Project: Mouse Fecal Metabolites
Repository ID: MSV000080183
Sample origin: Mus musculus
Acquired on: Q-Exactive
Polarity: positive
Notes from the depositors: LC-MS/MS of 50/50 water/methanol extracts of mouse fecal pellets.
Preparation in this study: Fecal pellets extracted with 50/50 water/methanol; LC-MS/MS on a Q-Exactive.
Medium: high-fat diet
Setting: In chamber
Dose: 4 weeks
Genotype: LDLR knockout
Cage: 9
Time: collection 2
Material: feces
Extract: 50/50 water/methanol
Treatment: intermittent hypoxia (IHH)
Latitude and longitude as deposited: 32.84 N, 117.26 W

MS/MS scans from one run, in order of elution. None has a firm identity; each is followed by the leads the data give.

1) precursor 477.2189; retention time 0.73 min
424.2078 33
360.1472 15
291.1700 24 C16H23N2O3+
263.1751 74 C15H23N2O2+
259.0924 13 C10H15N2O6+
258.0990 16 C14H14N2O3+•
247.1283 24 C10H19N2O5+
242.0983 18 C6H16N3O7+
231.0974 73 C9H15N2O5+
230.1212 12
229.1182 100 C10H17N2O4+
213.0903 14 C14H13O2+
203.1030 84 C8H15N2O4+
201.1269 24 C14H17O+
201.0871 24 C8H13N2O4+
200.1313 24 C13H16N2+•
186.1124 20 C9H16NO3+
185.1678 15
185.0929 14 C8H13N2O3+
183.1130 52 C9H15N2O2+
173.1287 21 C8H17N2O2+
168.0656 20 C8H10NO3+
167.0815 33 C8H11N2O2+
164.1093 27
159.0766 18 C6H11N2O3+
150.0915 31 C9H12NO+
140.0708 28 C7H10NO2+
132.1022 14 C6H14NO2+
118.0863 32 C5H12NO2+
102.0550 41 C4H8NO2+
101.0710 18 C4H9N2O+
86.0965 70 C5H12N+
84.0445 33 C4H6NO+
74.0602 48 C3H8NO+
72.0810 49 C4H10N+
70.0653 15 C4H8N+
Result: C19H33N4O10+; most likely C19H32N4O10 as [M+H]+. No structure assigned. This scan alone may not settle the call.
Possible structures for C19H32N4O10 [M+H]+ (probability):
  CC(C)C(NC(=O)C(CCC(=O)O)NC(=O)C(CCC(=O)O)NC(=O)C(N)C(C)O)C(=O)O (in silico) 0.13
  none of these 0.87

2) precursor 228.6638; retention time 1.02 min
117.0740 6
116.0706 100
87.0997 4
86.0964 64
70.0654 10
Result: Formula: undetermined. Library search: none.

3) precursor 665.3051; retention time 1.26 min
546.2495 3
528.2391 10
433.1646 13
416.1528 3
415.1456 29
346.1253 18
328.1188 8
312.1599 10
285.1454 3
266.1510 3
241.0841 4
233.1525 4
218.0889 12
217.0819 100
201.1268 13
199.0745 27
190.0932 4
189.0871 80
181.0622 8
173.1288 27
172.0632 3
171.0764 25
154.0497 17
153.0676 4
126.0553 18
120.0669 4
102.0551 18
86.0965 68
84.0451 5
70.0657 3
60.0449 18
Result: By mass alone: 173.1288 C8H17N2O2+, 171.0764 C7H11N2O3+, 126.0553 C6H8NO2+, 102.0551 C4H8NO2+, 86.0965 C5H12N+, 60.0449 C2H6NO+. Formula: undetermined. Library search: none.

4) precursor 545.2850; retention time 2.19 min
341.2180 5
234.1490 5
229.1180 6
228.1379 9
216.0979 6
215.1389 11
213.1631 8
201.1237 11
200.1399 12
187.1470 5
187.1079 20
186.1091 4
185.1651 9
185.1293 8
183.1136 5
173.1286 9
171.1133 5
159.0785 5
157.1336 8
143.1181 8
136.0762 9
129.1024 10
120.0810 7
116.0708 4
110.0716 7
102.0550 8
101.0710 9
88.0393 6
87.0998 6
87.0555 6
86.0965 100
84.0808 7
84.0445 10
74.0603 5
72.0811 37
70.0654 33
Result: By mass alone: 173.1286 C8H17N2O2+, 157.1336 C8H17N2O+, 143.1181 C7H15N2O+, 136.0762 C8H10NO+, 129.1024 C6H13N2O+, 120.0810 C8H10N+, 102.0550 C4H8NO2+, 101.0710 C4H9N2O+, 88.0393 C3H6NO2+, 87.0555 C3H7N2O+, 86.0965 C5H12N+, 84.0808 C5H10N+, 84.0445 C4H6NO+, 74.0603 C3H8NO+, 72.0811 C4H10N+, 70.0654 C4H8N+. Candidate ion formulas, none certain: C29H41N2O8+ 0.32. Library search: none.

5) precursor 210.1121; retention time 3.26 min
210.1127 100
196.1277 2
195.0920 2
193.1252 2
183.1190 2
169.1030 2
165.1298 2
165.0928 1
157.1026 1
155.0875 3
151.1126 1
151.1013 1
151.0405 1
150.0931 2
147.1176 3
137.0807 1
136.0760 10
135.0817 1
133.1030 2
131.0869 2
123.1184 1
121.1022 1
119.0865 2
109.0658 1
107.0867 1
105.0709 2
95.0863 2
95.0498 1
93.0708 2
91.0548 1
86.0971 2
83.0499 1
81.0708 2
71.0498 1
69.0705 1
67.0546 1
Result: Ion formula C11H16NO3+; adduct and structure open.

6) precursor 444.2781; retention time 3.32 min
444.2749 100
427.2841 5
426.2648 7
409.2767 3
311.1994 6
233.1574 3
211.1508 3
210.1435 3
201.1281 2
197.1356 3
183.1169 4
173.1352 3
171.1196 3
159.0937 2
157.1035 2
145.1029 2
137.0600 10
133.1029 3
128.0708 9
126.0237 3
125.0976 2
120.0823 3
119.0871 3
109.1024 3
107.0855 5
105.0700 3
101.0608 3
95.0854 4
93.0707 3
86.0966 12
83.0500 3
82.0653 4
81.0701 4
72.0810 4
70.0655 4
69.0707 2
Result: Candidate ion formulas, none certain: C23H42NO5S+ 0.51. The first would be C23H41NO5S as [M+H]+. If C23H42NO5S+: fragment formulas: 311.1994 C21H27O2+, 233.1574 C12H25O2S+, 211.1508 C13H23S+, 201.1281 C14H17O+, 197.1356 C12H21S+, 183.1169 C14H15+, 173.1352 C10H21S+, 171.1196 C10H19S+, 137.0600 C8H9O2+, 128.0708 C6H10NO2+, 107.0855 C8H11+, 105.0700 C8H9+, 95.0854 C7H11+, 93.0707 C7H9+, 86.0966 C5H12N+, 83.0500 C5H7O+, 82.0653 C5H8N+, 81.0701 C6H9+, 72.0810 C4H10N+, 70.0655 C4H8N+, 69.0707 C5H9+. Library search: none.

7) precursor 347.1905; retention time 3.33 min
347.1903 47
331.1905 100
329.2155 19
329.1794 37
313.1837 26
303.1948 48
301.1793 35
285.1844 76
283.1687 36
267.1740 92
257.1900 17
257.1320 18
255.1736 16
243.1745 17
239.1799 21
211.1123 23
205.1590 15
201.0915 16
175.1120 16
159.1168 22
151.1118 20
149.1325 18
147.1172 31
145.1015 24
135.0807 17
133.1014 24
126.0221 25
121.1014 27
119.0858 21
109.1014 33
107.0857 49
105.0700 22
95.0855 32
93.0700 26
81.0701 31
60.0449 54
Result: Losses from the precursor: H2O to 329.1794. By mass alone: 151.1118 C10H15O+, 149.1325 C11H17+, 147.1172 C11H15+, 145.1015 C11H13+, 135.0807 C9H11O+, 133.1014 C10H13+, 121.1014 C9H13+, 119.0858 C9H11+, 109.1014 C8H13+, 107.0857 C8H11+, 105.0700 C8H9+, 95.0855 C7H11+, 93.0700 C7H9+, 81.0701 C6H9+, 60.0449 C2H6NO+. Formula: undetermined. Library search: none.

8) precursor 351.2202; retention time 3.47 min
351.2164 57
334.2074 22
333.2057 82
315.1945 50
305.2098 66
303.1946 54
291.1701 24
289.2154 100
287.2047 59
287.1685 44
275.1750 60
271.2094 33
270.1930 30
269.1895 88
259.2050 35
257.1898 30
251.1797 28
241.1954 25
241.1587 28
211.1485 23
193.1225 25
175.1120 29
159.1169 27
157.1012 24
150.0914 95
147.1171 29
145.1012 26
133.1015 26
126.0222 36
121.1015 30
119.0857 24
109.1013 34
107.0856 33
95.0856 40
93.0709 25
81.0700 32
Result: Losses from the precursor: CH2O2 + H2O to 287.2047. By mass alone: 159.1169 C12H15+, 157.1012 C12H13+, 150.0914 C9H12NO+, 147.1171 C11H15+, 145.1012 C11H13+, 133.1015 C10H13+, 121.1015 C9H13+, 119.0857 C9H11+, 109.1013 C8H13+, 107.0856 C8H11+, 95.0856 C7H11+, 81.0700 C6H9+. Formula: undetermined. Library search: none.

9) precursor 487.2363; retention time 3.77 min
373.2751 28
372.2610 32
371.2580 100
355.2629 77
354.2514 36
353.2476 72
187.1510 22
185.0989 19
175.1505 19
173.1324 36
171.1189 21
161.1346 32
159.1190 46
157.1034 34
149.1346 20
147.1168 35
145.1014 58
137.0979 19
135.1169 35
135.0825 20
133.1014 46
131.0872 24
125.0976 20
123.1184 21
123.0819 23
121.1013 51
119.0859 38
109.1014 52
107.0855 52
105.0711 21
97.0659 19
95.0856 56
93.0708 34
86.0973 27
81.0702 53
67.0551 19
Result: By mass alone: 173.1324 C13H17+, 147.1168 C11H15+, 145.1014 C11H13+, 135.1169 C10H15+, 133.1014 C10H13+, 121.1013 C9H13+, 119.0859 C9H11+, 109.1014 C8H13+, 107.0855 C8H11+, 95.0856 C7H11+, 86.0973 C5H12N+, 81.0702 C6H9+. Formula: undetermined. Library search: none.

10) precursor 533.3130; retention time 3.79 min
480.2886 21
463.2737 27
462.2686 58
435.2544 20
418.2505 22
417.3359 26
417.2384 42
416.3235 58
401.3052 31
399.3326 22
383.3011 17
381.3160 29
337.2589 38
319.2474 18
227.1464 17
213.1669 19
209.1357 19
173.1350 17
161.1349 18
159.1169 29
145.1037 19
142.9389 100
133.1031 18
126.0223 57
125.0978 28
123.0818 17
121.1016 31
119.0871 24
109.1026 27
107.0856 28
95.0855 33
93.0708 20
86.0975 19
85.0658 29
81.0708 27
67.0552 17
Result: By mass alone: 159.1169 C12H15+, 121.1016 C9H13+, 107.0856 C8H11+, 95.0855 C7H11+. Formula: undetermined. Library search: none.

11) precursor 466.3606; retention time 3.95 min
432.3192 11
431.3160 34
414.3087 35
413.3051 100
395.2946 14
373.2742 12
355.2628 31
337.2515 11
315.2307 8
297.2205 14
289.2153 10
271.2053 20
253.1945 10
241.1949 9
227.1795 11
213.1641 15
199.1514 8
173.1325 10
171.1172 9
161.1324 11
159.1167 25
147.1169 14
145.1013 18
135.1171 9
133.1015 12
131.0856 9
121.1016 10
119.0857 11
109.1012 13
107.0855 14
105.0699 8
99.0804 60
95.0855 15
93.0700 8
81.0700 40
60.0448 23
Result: By mass alone: 173.1325 C13H17+, 171.1172 C13H15+, 161.1324 C12H17+, 159.1167 C12H15+, 147.1169 C11H15+, 145.1013 C11H13+, 135.1171 C10H15+, 133.1015 C10H13+, 131.0856 C10H11+, 121.1016 C9H13+, 119.0857 C9H11+, 109.1012 C8H13+, 107.0855 C8H11+, 105.0699 C8H9+, 95.0855 C7H11+, 93.0700 C7H9+, 81.0700 C6H9+, 60.0448 C2H6NO+. Formula: undetermined. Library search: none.

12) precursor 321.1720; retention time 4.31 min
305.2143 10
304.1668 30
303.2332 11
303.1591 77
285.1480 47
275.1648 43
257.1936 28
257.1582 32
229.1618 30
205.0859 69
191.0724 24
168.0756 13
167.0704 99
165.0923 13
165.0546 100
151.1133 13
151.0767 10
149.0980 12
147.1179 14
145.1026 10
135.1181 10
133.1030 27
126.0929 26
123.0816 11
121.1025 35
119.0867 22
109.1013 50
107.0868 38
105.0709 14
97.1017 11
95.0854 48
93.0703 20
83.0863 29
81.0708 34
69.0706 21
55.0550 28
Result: By mass alone: 109.1013 C8H13+, 97.1017 C7H13+, 95.0854 C7H11+, 93.0703 C7H9+, 83.0863 C6H11+, 69.0706 C5H9+, 55.0550 C4H7+. Formula: undetermined. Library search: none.

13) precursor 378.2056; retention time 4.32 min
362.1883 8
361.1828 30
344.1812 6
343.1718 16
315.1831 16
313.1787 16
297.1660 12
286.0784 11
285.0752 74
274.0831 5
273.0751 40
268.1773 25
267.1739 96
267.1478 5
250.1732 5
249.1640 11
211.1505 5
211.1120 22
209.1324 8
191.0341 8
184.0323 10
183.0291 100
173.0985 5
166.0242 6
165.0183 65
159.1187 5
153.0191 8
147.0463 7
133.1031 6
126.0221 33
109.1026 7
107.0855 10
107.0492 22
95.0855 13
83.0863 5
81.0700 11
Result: Losses from the precursor: C5H7NO3 to 249.1640. By mass alone: 107.0855 C8H11+, 107.0492 C7H7O+, 95.0855 C7H11+, 83.0863 C6H11+, 81.0700 C6H9+. Formula: undetermined. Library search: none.

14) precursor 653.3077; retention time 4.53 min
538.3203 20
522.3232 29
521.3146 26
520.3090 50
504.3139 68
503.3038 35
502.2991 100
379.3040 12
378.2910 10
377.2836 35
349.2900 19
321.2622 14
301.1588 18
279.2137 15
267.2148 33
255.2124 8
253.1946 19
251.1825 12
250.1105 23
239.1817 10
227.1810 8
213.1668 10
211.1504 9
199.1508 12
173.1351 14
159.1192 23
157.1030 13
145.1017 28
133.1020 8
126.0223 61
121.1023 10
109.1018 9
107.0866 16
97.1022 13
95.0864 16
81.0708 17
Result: By mass alone: 145.1017 C11H13+, 133.1020 C10H13+, 109.1018 C8H13+, 81.0708 C6H9+. Formula: undetermined. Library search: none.

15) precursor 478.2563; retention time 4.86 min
462.2756 4
432.2536 5 C28H34NO3+ (CH2O2 lost)
337.2577 5
286.1879 26
285.1843 100 C19H25O2+
285.1553 5
239.1802 8 C18H23+
215.1824 4
191.1096 4
184.0761 4
167.0896 8
166.0862 62 C9H12NO2+
165.0911 7 C10H13O2+
161.1344 4
159.1192 5
149.0961 17 C10H13O+
147.1170 6 C11H15+
145.1031 5
135.0806 6 C9H11O+
133.1013 23 C10H13+
131.0857 28 C10H11+
126.0220 13
123.1181 5
121.1027 6
121.0848 6
120.0810 62 C8H10N+
119.0857 15 C9H11+
109.1012 8 C8H13+
107.0857 8 C8H11+
105.0709 5
95.0855 9 C7H11+
93.0703 6 C7H9+
90.0550 6 C3H8NO2+
83.0863 4
81.0700 8 C6H9+
69.0707 5 C5H9+
Result: C29H36NO5+; most likely C29H35NO5 as [M+H]+. No structure assigned.
